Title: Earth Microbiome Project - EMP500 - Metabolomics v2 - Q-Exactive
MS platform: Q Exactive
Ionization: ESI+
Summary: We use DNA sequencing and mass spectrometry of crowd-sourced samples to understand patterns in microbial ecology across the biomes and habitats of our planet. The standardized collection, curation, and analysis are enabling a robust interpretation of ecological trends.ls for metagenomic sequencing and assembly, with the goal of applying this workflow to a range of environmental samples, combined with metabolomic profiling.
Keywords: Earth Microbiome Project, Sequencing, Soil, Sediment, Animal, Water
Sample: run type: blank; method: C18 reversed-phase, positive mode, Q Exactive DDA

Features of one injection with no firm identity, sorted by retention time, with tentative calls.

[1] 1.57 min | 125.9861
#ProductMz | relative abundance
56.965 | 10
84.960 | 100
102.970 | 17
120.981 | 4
Reads as calcium adduct ion (CaC3H4NO2+). Confidence 0.65.

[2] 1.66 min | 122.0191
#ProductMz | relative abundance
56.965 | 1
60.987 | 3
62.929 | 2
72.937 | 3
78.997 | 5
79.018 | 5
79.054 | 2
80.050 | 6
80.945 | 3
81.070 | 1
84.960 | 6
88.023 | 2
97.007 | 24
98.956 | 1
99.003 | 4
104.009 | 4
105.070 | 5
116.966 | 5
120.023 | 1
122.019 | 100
Losses from the precursor: H2O to 104.009.

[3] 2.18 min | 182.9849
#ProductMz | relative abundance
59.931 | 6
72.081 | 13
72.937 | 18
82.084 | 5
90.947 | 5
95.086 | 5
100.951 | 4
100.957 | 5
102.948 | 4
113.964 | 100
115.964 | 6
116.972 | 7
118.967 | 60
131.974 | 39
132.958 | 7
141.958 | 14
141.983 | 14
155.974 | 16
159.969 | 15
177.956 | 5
Reads as inorganic or metal-containing ion. Confidence 0.80.

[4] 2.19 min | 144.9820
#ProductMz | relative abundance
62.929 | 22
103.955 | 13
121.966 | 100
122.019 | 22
Reads as inorganic or metal-containing ion. Confidence 0.80.

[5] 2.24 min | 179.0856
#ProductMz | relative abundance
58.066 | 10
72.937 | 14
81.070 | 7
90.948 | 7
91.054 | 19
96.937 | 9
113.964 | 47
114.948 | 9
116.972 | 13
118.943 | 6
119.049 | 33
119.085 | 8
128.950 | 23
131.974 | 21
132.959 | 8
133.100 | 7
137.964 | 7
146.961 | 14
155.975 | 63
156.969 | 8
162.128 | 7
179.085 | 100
No confident match or formula.

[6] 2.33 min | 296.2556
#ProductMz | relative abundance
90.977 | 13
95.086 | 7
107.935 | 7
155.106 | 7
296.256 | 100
Composition C16H35NNaO2+; not identified further. Another ion of the same compound would help confirm this.

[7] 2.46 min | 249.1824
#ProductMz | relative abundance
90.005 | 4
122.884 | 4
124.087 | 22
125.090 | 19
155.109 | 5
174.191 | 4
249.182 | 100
Composition C14H26NaO2+; not identified further. Another ion of the same compound would help confirm this.

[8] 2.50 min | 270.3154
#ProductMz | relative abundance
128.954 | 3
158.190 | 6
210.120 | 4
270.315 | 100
Composition C18H40N+; not identified further.
